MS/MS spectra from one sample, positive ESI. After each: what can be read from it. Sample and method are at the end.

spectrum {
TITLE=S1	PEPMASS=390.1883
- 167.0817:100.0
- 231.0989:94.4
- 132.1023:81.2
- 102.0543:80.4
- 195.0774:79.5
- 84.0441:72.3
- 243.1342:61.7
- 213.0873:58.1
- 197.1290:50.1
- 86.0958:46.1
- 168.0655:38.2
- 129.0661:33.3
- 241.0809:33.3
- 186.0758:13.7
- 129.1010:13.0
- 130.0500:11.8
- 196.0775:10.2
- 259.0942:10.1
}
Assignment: Tentatively Glu-Glu-Ile, CCC(C)C(NC(=O)C(CCC(=O)O)NC(=O)C(N)CCC(=O)O)C(=O)O or a related isomer (C16H27N3O8, [M+H]+). Estimated probability 0.52. RT = 3.2 min.
Assigned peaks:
- 259.0942 C13H13N3O3+•
- 243.1342 C11H19N2O4+
- 241.0809 C10H13N2O5+
- 231.0989 C9H15N2O5+
- 213.0873 C9H13N2O4+
- 197.1290 C10H17N2O2+
- 195.0774 C9H11N2O3+
- 186.0758 C8H12NO4+
- 168.0655 C8H10NO3+
- 167.0817 C8H11N2O2+
- 132.1023 C6H14NO2+
- 130.0500 C5H8NO3+
- 129.0661 C5H9N2O2+
- 102.0543 C4H8NO2+
- 86.0958 C5H12N+
- 84.0441 C4H6NO+
Possible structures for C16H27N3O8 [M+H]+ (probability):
- 0.30 Glu-Glu-Leu, CC(C)CC(NC(=O)C(CCC(=O)O)NC(=O)C(N)CCC(=O)O)C(=O)O
- 0.08 Glu-Glu-Ile, CCC(C)C(NC(=O)C(CCC(=O)O)NC(=O)C(N)CCC(=O)O)C(=O)O
- 0.62 something else

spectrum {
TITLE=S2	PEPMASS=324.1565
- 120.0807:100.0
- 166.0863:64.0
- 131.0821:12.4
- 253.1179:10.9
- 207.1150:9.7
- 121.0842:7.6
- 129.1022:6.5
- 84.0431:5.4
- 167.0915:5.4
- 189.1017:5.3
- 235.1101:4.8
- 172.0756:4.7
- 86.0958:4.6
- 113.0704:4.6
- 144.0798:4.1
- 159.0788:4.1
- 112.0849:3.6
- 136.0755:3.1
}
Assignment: Likely Ala-Ser-Phe, CC(N)C(=O)NC(CO)C(=O)NC(Cc1ccccc1)C(=O)O or a close isomer (C15H21N3O5, [M+H]+). Likely class: Polypeptides. Estimated probability 0.77. RT = 3.3 min.
Assigned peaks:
- 253.1179 C12H17N2O4+
- 189.1017 C11H13N2O+
- 172.0756 C11H10NO+
- 166.0863 C9H12NO2+
- 144.0798 C10H10N+
- 131.0821 C5H11N2O2+
- 113.0704 C5H9N2O+
- 86.0958 C5H12N+
Possible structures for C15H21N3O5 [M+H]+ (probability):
- 0.77 Ala-Ser-Phe, CC(N)C(=O)NC(CO)C(=O)NC(Cc1ccccc1)C(=O)O
- 0.23 something else

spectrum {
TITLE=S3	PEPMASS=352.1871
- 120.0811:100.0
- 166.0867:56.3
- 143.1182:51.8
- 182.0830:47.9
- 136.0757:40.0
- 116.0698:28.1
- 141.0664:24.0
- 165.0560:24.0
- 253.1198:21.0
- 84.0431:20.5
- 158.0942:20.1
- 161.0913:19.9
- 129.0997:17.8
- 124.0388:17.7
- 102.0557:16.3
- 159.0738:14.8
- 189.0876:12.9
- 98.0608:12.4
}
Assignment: Ion formula probably C17H26N3O5+. Estimated probability 0.56. RT = 3.4 min.
Assigned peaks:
- 253.1198 C15H15N3O+•
- 189.0876 C7H13N2O4+
- 182.0830 C12H10N2+•
- 166.0867 C9H12NO2+
- 161.0913 C6H13N2O3+
- 143.1182 C7H15N2O+
- 141.0664 C6H9N2O2+
- 136.0757 C8H10NO+
- 124.0388 C6H6NO2+
- 116.0698 C5H10NO2+
- 102.0557 C4H8NO2+
- 98.0608 C5H8NO+
Possible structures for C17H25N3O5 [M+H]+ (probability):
- 0.32 Gly-Leu-Tyr, CC(C)CC(NC(=O)CN)C(=O)NC(Cc1ccc(O)cc1)C(=O)O
- 0.05 Gly-Ile-Tyr, CCC(C)C(NC(=O)CN)C(=O)NC(Cc1ccc(O)cc1)C(=O)O
- 0.63 something else

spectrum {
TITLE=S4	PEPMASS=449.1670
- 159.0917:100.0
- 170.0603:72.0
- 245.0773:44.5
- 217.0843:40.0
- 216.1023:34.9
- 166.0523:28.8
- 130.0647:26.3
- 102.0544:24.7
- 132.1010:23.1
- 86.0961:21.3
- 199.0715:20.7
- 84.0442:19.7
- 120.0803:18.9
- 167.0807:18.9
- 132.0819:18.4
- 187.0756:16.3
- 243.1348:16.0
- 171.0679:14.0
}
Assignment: Small ions: 159.0917 C10H11N2+, 130.0647 C9H8N+, 102.0544 C4H8NO2+, 86.0961 C5H12N+, 84.0442 C4H6NO+. Commonly read as 159.0917 (tryptophan immonium), 130.0647 (indole methylene), 86.0961 (leucine or isoleucine immonium), though other structures fit. RT = 3.4 min

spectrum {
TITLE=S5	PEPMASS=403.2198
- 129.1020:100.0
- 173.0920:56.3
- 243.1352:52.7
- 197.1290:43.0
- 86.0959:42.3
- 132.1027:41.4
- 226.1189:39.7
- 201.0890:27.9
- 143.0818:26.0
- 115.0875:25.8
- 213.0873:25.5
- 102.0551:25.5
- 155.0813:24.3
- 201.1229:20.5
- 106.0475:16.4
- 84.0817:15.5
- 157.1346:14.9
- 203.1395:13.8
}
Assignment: Small ions: 132.1027 C6H14NO2+, 115.0875 C5H11N2O+, 102.0551 C4H8NO2+, 86.0959 C5H12N+, 84.0817 C5H10N+. Commonly read as 86.0959 (leucine or isoleucine immonium), 84.0817 (lysine or pipecolate immonium), though other structures fit. RT = 3.4 min

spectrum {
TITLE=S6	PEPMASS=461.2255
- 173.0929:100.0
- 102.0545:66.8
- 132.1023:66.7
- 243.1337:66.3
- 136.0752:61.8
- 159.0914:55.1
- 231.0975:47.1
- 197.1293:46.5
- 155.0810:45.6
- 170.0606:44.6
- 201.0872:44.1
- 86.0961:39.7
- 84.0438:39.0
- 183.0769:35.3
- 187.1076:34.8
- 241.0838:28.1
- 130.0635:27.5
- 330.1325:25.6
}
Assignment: Ion C19H33N4O9+, likely [M+H]+ of C19H32N4O9; structure open. Estimated probability 0.89. RT = 3.4 min.
Assigned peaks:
- 330.1325 C18H20NO5+
- 243.1337 C11H19N2O4+
- 241.0838 C13H11N3O2+•
- 231.0975 C9H15N2O5+
- 201.0872 C8H13N2O4+
- 197.1293 C10H17N2O2+
- 187.1076 C8H15N2O3+
- 183.0769 C8H11N2O3+
- 173.0929 C7H13N2O3+
- 170.0606 C11H8NO+
- 159.0914 C10H11N2+
- 155.0810 C7H11N2O2+
- 136.0752 C8H10NO+
- 132.1023 C6H14NO2+
- 102.0545 C4H8NO2+
- 86.0961 C5H12N+
- 84.0438 C4H6NO+

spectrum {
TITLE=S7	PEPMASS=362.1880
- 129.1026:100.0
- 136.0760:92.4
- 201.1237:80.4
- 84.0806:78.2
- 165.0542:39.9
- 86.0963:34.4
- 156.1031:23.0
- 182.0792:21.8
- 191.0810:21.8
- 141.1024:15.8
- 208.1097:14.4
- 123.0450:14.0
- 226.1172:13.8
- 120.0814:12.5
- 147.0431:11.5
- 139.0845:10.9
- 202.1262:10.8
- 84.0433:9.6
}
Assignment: Small ions: 136.0760 C8H10NO+, 86.0963 C5H12N+, 84.0806 C5H10N+. Commonly read as 136.0760 (tyrosine immonium), 86.0963 (leucine or isoleucine immonium), 84.0806 (lysine or pipecolate immonium), though other structures fit. RT = 3.5 min

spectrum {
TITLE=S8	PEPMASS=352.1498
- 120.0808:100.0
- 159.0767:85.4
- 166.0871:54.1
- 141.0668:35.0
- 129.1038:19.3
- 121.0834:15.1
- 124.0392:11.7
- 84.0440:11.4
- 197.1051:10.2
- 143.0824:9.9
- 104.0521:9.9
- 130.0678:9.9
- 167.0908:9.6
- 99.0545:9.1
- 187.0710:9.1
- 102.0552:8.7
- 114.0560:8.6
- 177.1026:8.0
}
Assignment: Likely Asp-Ala-Phe, CC(NC(=O)C(N)CC(=O)O)C(=O)NC(Cc1ccccc1)C(=O)O or a close isomer (C16H21N3O6, [M+H]+). Likely class: Polypeptides. Estimated probability 0.72. RT = 3.5 min.
Assigned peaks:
- 197.1051 C10H15NO3+•
- 187.0710 C7H11N2O4+
- 177.1026 C10H13N2O+
- 166.0871 C9H12NO2+
- 159.0767 C6H11N2O3+
- 143.0824 C6H11N2O2+
- 141.0668 C6H9N2O2+
- 124.0392 C6H6NO2+
- 102.0552 C4H8NO2+
- 99.0545 C4H7N2O+
- 84.0440 C4H6NO+
Possible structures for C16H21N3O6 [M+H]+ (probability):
- 0.72 Asp-Ala-Phe, CC(NC(=O)C(N)CC(=O)O)C(=O)NC(Cc1ccccc1)C(=O)O
- 0.28 something else

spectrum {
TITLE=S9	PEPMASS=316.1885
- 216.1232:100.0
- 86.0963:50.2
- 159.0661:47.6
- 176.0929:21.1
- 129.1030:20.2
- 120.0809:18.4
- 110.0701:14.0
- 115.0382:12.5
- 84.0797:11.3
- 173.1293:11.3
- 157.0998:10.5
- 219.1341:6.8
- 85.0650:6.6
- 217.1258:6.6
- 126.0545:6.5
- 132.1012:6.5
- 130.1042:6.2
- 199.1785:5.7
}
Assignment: Ion C14H26N3O5+, likely [M+H]+ of C14H25N3O5; structure open. This scan alone may not settle the call. Estimated probability 0.89. RT = 3.5 min.
Assigned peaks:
- 219.1341 C9H19N2O4+
- 216.1232 C10H18NO4+
- 173.1293 C8H17N2O2+
- 132.1012 C6H14NO2+
- 126.0545 C6H8NO2+
- 115.0382 C5H7O3+
- 110.0701 C5H8N3+
- 86.0963 C5H12N+
- 85.0650 C5H9O+
- 84.0797 C5H10N+

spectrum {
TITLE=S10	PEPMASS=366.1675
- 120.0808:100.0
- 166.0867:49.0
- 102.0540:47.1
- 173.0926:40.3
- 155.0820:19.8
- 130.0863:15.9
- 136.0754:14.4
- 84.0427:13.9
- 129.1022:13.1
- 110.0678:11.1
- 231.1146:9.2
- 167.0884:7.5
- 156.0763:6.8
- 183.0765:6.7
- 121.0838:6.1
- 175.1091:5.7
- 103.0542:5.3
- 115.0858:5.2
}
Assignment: Tentatively Glu-Ala-Phe, CC(NC(=O)C(N)CCC(=O)O)C(=O)NC(Cc1ccccc1)C(=O)O or a related isomer (C17H23N3O6, [M+H]+). Estimated probability 0.52. RT = 3.5 min.
Assigned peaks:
- 183.0765 C8H11N2O3+
- 173.0926 C7H13N2O3+
- 166.0867 C9H12NO2+
- 156.0763 C6H10N3O2+
- 155.0820 C7H11N2O2+
- 136.0754 C8H10NO+
- 130.0863 C6H12NO2+
- 115.0858 C5H11N2O+
- 103.0542 C8H7+
- 102.0540 C4H8NO2+
Possible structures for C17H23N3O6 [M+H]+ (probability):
- 0.19 Glu-Ala-Phe, CC(NC(=O)C(N)CCC(=O)O)C(=O)NC(Cc1ccccc1)C(=O)O
- 0.09 Ala-Glu-Phe, CC(N)C(=O)NC(CCC(=O)O)C(=O)NC(Cc1ccccc1)C(=O)O
- 0.72 something else

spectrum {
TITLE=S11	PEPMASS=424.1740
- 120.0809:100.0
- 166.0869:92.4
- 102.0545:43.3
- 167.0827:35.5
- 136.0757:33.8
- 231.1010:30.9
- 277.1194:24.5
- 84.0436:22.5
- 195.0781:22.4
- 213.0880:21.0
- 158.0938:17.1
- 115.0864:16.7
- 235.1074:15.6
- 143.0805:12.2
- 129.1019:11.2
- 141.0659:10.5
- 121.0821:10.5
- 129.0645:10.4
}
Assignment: Tentatively Glu-Glu-Phe, NC(CCC(=O)O)C(=O)NC(CCC(=O)O)C(=O)NC(Cc1ccccc1)C(=O)O or a related isomer (C19H25N3O8, [M+H]+). Likely class: Polypeptides. Estimated probability 0.63. RT = 3.5 min.
Assigned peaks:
- 277.1194 C14H17N2O4+
- 235.1074 C12H15N2O3+
- 231.1010 C14H15O3+
- 213.0880 C9H13N2O4+
- 195.0781 C12H9N3+•
- 166.0869 C9H12NO2+
- 143.0805 C6H11N2O2+
- 141.0659 C6H9N2O2+
- 136.0757 C8H10NO+
- 115.0864 C5H11N2O+
- 102.0545 C4H8NO2+
- 84.0436 C4H6NO+
Possible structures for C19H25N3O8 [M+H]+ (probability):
- 0.63 Glu-Glu-Phe, NC(CCC(=O)O)C(=O)NC(CCC(=O)O)C(=O)NC(Cc1ccccc1)C(=O)O
- 0.37 something else

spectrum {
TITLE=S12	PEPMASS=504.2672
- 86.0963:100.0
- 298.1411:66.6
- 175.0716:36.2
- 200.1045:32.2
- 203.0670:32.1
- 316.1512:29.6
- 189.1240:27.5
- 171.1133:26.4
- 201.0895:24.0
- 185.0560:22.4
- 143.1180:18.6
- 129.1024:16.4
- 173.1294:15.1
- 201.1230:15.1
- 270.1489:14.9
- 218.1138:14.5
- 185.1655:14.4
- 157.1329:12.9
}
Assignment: Ion formula probably C21H38N5O9+. Estimated probability 0.57. RT = 3.6 min.
Assigned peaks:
- 316.1512 C13H22N3O6+
- 270.1489 C17H20NO2+
- 218.1138 C8H16N3O4+
- 203.0670 C7H11N2O5+
- 201.1230 C9H17N2O3+
- 189.1240 C8H17N2O3+
- 185.1655 C10H21N2O+
- 185.0560 C7H9N2O4+
- 175.0716 C6H11N2O4+
- 173.1294 C8H17N2O2+
- 171.1133 C8H15N2O2+
- 157.1329 C8H17N2O+
- 143.1180 C7H15N2O+
- 86.0963 C5H12N+
Possible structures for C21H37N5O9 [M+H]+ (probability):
- 0.07 CCC(C)C(N)C(=O)NC(CC(=O)O)C(=O)NC(CC(C)C)C(=O)NCC(=O)NC(CO)C(=O)O
- 0.04 CCC(C)C(N)C(=O)NC(CO)C(=O)NC(CC(=O)O)C(=O)NC(C(=O)NC(C)C(=O)O)C(C)C (in silico)
- 0.89 something else

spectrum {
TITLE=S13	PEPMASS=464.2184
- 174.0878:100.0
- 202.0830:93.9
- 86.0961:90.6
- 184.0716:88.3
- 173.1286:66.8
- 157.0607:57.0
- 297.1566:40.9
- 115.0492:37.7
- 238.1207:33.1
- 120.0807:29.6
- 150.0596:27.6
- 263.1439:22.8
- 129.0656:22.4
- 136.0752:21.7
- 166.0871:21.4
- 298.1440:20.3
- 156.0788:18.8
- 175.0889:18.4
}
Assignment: Candidate ion formulas, none certain: C26H30N3O5+ 0.28. Small ions: 166.0871 C9H12NO2+, 129.0656 C5H9N2O2+, 115.0492 C4H7N2O2+, 86.0961 C5H12N+. RT = 3.6 min

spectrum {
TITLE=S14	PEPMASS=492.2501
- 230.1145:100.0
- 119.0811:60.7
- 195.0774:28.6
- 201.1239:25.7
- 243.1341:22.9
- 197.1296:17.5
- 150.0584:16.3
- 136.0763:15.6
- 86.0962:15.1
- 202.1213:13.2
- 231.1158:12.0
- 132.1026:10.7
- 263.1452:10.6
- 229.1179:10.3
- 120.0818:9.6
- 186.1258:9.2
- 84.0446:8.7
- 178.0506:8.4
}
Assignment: Small ions: 136.0763 C8H10NO+, 132.1026 C6H14NO2+, 119.0811 C4H11N2O2+, 86.0962 C5H12N+, 84.0446 C4H6NO+. Commonly read as 136.0763 (tyrosine immonium), 86.0962 (leucine or isoleucine immonium), though other structures fit. RT = 3.6 min

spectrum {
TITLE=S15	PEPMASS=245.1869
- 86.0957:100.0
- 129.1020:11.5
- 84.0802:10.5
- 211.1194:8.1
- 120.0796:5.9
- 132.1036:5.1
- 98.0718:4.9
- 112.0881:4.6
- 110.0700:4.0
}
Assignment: Likely H-Ile-Leu-OH, CCC(C)C(N)C(=O)NC(CC(C)C)C(=O)O or a close isomer (C12H24N2O3, [M+H]+). Likely class: Carboxylic acids and derivatives. Estimated probability 0.77. RT = 3.7 min.
Assigned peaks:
- 86.0957 C5H12N+
- 84.0802 C5H10N+
Possible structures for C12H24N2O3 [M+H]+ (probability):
- 0.30 Leucylleucine, CC(C)CC(N)C(=O)NC(CC(C)C)C(=O)O
- 0.08 H-Leu-Ile-OH, CCC(C)C(NC(=O)C(N)CC(C)C)C(=O)O
- 0.06 H-Ile-Leu-OH, CCC(C)C(N)C(=O)NC(CC(C)C)C(=O)O
- 0.04 Isoleucylisoleucine, CCC(C)C(N)C(=O)NC(C(=O)O)C(C)CC
- 0.52 something else

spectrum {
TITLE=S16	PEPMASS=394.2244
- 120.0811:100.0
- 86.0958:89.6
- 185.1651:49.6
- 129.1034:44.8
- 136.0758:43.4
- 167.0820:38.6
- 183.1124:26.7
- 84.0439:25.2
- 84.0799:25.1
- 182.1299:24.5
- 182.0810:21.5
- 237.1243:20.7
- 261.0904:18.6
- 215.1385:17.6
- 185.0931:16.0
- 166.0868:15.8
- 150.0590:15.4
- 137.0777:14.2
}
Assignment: Small ions: 86.0958 C5H12N+, 84.0799 C5H10N+, 84.0439 C4H6NO+. Commonly read as 86.0958 (leucine or isoleucine immonium), 84.0799 (lysine or pipecolate immonium), 84.0439 (glutamate or glutamine fragment), though other structures fit. RT = 3.7 min

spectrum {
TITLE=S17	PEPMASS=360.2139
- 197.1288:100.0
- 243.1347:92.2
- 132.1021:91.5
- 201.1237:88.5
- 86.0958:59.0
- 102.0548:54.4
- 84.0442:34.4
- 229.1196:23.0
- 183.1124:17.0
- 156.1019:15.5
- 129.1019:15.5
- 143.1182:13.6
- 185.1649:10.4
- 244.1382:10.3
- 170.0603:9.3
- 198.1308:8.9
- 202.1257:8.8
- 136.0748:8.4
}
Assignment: Tentatively Glu-Leu-Val, CC(C)CC(NC(=O)C(N)CCC(=O)O)C(=O)NC(C(=O)O)C(C)C or a related isomer (C16H29N3O6, [M+H]+). Estimated probability 0.51. RT = 3.7 min.
Assigned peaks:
- 243.1347 C11H19N2O4+
- 229.1196 C10H17N2O4+
- 201.1237 C9H17N2O3+
- 197.1288 C10H17N2O2+
- 185.1649 C10H21N2O+
- 183.1124 C9H15N2O2+
- 170.0603 C11H8NO+
- 156.1019 C8H14NO2+
- 143.1182 C7H15N2O+
- 136.0748 C8H10NO+
- 132.1021 C6H14NO2+
- 102.0548 C4H8NO2+
- 86.0958 C5H12N+
- 84.0442 C4H6NO+
Possible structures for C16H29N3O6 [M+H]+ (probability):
- 0.11 Val-Glu-Leu, CC(C)CC(NC(=O)C(CCC(=O)O)NC(=O)C(N)C(C)C)C(=O)O
- 0.06 Glu-Leu-Val, CC(C)CC(NC(=O)C(N)CCC(=O)O)C(=O)NC(C(=O)O)C(C)C
- 0.06 Val-Glu-Ile, CCC(C)C(NC(=O)C(CCC(=O)O)NC(=O)C(N)C(C)C)C(=O)O
- 0.04 Glu-Val-Leu, CC(C)CC(NC(=O)C(NC(=O)C(N)CCC(=O)O)C(C)C)C(=O)O
- 0.03 Glu-Ile-Val, CCC(C)C(NC(=O)C(N)CCC(=O)O)C(=O)NC(C(=O)O)C(C)C
- 0.70 something else

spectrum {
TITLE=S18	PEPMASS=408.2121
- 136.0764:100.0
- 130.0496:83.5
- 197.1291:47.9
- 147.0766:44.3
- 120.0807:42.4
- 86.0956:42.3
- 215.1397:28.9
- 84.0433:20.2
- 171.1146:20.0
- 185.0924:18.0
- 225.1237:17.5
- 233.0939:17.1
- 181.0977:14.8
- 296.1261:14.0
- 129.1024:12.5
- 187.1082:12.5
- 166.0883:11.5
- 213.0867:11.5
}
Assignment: Small ions: 136.0764 C8H10NO+, 130.0496 C5H8NO3+, 86.0956 C5H12N+. Commonly read as 136.0764 (tyrosine immonium), 86.0956 (leucine or isoleucine immonium), though other structures fit. RT = 3.7 min

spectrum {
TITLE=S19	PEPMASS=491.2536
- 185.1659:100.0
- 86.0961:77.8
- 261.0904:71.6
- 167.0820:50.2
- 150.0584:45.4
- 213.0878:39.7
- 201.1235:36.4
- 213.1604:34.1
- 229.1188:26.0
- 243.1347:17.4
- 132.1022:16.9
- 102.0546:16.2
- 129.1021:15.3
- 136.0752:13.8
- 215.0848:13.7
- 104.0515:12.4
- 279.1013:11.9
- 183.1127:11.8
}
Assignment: Small ions: 132.1022 C6H14NO2+, 102.0546 C4H8NO2+, 86.0961 C5H12N+. Commonly read as 86.0961 (leucine or isoleucine immonium), though other structures fit. RT = 3.8 min

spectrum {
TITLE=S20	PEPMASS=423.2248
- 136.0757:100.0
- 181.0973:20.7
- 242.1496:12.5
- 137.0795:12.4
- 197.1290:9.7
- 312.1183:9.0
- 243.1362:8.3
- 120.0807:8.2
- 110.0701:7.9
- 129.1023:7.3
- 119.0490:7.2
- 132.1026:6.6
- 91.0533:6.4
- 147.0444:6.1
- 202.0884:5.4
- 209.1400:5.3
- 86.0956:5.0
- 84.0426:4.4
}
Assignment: Tentatively Tyr-Gln-Leu, CC(C)CC(NC(=O)C(CCC(N)=O)NC(=O)C(N)Cc1ccc(O)cc1)C(=O)O or a related isomer (C20H30N4O6, [M+H]+). Estimated probability 0.52. RT = 3.8 min.
Assigned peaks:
- 312.1183 C13H18N3O6+
- 242.1496 C11H20N3O3+
- 209.1400 C10H17N4O+
- 197.1290 C10H17N2O2+
- 181.0973 C9H13N2O2+
- 147.0444 C9H7O2+
- 136.0757 C8H10NO+
- 132.1026 C6H14NO2+
- 119.0490 C8H7O+
- 91.0533 C7H7+
- 86.0956 C5H12N+
Possible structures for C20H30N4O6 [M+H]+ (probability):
- 0.34 Tyr-Gln-Leu, CC(C)CC(NC(=O)C(CCC(N)=O)NC(=O)C(N)Cc1ccc(O)cc1)C(=O)O
- 0.11 Tyr-Gln-Ile, CCC(C)C(NC(=O)C(CCC(N)=O)NC(=O)C(N)Cc1ccc(O)cc1)C(=O)O
- 0.55 something else

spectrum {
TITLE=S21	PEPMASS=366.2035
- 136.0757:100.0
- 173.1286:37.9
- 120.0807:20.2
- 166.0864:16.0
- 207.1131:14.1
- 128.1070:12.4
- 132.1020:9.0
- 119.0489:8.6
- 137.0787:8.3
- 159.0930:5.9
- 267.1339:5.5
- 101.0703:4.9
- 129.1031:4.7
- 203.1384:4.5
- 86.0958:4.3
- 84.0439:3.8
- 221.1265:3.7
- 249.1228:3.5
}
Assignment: Ion C18H28N3O5+, likely [M+H]+ of C18H27N3O5; structure open. Estimated probability 0.96. RT = 3.8 min.
Assigned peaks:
- 267.1339 C13H19N2O4+
- 207.1131 C11H15N2O2+
- 203.1384 C9H19N2O3+
- 173.1286 C8H17N2O2+
- 166.0864 C9H12NO2+
- 136.0757 C8H10NO+
- 132.1020 C6H14NO2+
- 128.1070 C7H14NO+
- 119.0489 C8H7O+
- 101.0703 C4H9N2O+
- 86.0958 C5H12N+
Possible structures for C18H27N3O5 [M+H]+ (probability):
- 0.05 Ala-Tyr-Leu, CC(C)CC(NC(=O)C(Cc1ccc(O)cc1)NC(=O)C(C)N)C(=O)O
- 0.04 Ala-Tyr-Ile, CCC(C)C(NC(=O)C(Cc1ccc(O)cc1)NC(=O)C(C)N)C(=O)O
- 0.04 Tyr-Ala-Leu, CC(C)CC(NC(=O)C(C)NC(=O)C(N)Cc1ccc(O)cc1)C(=O)O
- 0.87 something else

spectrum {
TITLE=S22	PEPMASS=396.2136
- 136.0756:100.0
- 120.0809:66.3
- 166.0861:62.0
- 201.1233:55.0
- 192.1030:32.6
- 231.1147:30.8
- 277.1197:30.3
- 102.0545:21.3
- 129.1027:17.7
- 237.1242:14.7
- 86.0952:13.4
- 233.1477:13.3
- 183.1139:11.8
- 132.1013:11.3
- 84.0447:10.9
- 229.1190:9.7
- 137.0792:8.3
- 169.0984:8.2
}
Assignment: Small ions: 102.0545 C4H8NO2+, 84.0447 C4H6NO+. RT = 3.8 min

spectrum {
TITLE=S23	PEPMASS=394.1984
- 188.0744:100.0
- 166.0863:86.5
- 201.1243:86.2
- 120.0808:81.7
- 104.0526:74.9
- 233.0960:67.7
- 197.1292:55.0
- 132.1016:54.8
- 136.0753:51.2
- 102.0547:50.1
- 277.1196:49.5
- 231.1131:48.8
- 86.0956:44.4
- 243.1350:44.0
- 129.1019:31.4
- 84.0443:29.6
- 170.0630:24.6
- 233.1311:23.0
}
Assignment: Ion formula probably C19H28N3O6+. Estimated probability 0.80. RT = 3.9 min.
Assigned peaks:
- 277.1196 C14H17N2O4+
- 243.1350 C11H19N2O4+
- 233.1311 C18H17+
- 233.0960 C17H13O+
- 231.1131 C13H15N2O2+
- 201.1243 C9H17N2O3+
- 197.1292 C10H17N2O2+
- 166.0863 C9H12NO2+
- 136.0753 C8H10NO+
- 132.1016 C6H14NO2+
- 102.0547 C4H8NO2+
- 86.0956 C5H12N+
- 84.0443 C4H6NO+

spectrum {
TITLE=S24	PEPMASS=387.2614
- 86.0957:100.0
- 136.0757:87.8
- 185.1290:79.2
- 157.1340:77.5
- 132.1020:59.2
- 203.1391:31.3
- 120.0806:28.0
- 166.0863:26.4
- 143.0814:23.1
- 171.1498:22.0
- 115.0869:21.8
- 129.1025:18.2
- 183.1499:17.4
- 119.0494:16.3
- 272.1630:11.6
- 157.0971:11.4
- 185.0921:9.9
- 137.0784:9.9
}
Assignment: Ion C18H35N4O5+, likely [M+H]+ of C18H34N4O5; structure open. This scan alone may not settle the call. Estimated probability 0.72. RT = 3.9 min.
Assigned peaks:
- 203.1391 C9H19N2O3+
- 185.1290 C9H17N2O2+
- 185.0921 C8H13N2O3+
- 183.1499 C10H19N2O+
- 171.1498 C9H19N2O+
- 166.0863 C9H12NO2+
- 157.1340 C8H17N2O+
- 157.0971 C7H13N2O2+
- 143.0814 C6H11N2O2+
- 136.0757 C8H10NO+
- 132.1020 C6H14NO2+
- 119.0494 C8H7O+
- 115.0869 C5H11N2O+
- 86.0957 C5H12N+

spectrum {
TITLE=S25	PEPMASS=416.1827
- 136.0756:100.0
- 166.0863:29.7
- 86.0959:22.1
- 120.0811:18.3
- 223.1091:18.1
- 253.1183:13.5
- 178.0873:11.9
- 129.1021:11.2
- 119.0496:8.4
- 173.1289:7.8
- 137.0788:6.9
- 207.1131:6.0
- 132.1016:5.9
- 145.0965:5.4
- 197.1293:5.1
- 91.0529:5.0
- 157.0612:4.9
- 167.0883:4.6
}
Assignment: Tentatively Tyr-Ser-Phe, NC(Cc1ccc(O)cc1)C(=O)NC(CO)C(=O)NC(Cc1ccccc1)C(=O)O or a related isomer (C21H25N3O6, [M+H]+). Estimated probability 0.69. RT = 3.9 min.
Assigned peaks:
- 253.1183 C12H17N2O4+
- 223.1091 C14H13N3+•
- 207.1131 C11H15N2O2+
- 197.1293 C10H17N2O2+
- 178.0873 C10H12NO2+
- 173.1289 C8H17N2O2+
- 166.0863 C9H12NO2+
- 157.0612 C6H9N2O3+
- 145.0965 C6H13N2O2+
- 136.0756 C8H10NO+
- 132.1016 C6H14NO2+
- 119.0496 C8H7O+
- 86.0959 C5H12N+
Possible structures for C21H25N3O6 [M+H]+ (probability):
- 0.69 Tyr-Ser-Phe, NC(Cc1ccc(O)cc1)C(=O)NC(CO)C(=O)NC(Cc1ccccc1)C(=O)O
- 0.31 something else

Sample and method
Species: Kyphosus vaigiensis
MS platform: maXis
Preparation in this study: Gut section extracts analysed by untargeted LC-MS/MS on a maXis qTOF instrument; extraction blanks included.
Material: stomach
Treatment: Gracilaria diet
Setting: farmed
Data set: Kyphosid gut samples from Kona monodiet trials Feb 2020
